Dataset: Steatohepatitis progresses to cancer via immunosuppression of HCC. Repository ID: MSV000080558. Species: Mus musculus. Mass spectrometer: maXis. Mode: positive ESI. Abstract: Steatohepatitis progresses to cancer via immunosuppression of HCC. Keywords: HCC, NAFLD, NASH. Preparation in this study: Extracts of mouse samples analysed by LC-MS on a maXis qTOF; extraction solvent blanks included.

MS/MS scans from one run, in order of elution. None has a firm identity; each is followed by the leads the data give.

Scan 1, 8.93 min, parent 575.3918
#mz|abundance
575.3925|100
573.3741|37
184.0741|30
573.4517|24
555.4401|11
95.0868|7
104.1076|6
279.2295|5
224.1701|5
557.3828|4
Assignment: Precursor loses H2O to 557.3828. Fragments with one fitting formula: 104.1076 C5H14NO+. Formula: undetermined. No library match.

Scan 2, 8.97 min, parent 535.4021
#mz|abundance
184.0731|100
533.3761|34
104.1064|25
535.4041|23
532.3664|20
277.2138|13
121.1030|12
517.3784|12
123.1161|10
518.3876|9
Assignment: Fragments with one fitting formula: 123.1161 C9H15+, 104.1064 C5H14NO+. Formula: undetermined. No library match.

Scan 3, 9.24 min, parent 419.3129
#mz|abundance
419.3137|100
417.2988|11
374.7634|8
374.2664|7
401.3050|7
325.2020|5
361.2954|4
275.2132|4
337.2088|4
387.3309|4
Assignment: Best ion formula, uncertain: C24H44NaO4+.

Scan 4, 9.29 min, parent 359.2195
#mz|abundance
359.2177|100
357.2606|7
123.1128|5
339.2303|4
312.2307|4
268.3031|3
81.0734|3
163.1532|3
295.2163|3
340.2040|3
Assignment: Best ion formula, uncertain: C20H32NaO4+.

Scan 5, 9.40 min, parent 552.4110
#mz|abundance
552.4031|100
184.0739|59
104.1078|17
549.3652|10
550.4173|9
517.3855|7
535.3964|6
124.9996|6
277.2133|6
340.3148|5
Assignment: Fragments with one fitting formula: 104.1078 C5H14NO+. Formula: undetermined. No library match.

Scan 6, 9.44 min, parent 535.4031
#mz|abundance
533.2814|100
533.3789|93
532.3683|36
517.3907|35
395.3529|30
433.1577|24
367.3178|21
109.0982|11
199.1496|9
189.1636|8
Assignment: Formula: undetermined. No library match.

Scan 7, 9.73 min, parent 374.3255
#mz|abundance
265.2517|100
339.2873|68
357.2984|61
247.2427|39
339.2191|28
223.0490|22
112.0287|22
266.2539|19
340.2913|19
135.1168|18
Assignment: Composition C21H44NO4+; not identified further. This scan alone may not settle the call.

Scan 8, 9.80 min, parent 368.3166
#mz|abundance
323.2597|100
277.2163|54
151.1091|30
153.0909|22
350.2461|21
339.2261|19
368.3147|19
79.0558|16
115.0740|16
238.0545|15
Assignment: Best ion formula, uncertain: C22H42NO3+. Some main peaks are unassigned, so the spectrum may be mixed.

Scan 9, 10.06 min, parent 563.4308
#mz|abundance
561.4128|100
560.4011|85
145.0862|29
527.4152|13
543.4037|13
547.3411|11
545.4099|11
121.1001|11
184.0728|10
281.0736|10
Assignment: Best ion formula, uncertain: C34H59O6+.

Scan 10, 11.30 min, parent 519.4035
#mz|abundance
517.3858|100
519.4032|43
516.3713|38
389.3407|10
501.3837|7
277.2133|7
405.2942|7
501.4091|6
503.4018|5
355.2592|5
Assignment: Best ion formula, uncertain: C32H55O5+. This scan alone may not settle the call.

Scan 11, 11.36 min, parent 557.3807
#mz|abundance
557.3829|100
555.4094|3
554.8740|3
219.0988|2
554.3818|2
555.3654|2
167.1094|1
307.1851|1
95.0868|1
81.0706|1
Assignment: Fragments with one fitting formula: 81.0706 C6H9+. Formula: undetermined. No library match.

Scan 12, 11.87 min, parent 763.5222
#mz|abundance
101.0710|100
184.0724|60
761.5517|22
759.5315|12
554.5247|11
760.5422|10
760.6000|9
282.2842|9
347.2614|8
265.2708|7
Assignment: Best ion formula, uncertain: C39H76N2O10P+. Estimated probability 0.58.
Peaks: 101.0710: C4H9N2O+; 184.0724: C9H12O4+•

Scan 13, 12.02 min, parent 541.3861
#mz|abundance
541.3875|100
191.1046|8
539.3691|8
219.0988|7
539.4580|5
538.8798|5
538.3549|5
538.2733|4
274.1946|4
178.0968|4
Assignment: Best ion formula, uncertain: C34H53O5+. This scan alone may not settle the call.

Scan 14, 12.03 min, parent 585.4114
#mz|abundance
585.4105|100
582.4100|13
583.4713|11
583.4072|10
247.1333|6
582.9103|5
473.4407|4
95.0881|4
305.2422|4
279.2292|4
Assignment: Formula: undetermined. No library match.

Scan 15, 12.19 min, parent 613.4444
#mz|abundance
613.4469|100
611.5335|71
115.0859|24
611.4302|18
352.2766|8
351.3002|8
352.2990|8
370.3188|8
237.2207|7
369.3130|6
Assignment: Fragments with one fitting formula: 115.0859 C5H11N2O+. Formula: undetermined. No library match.
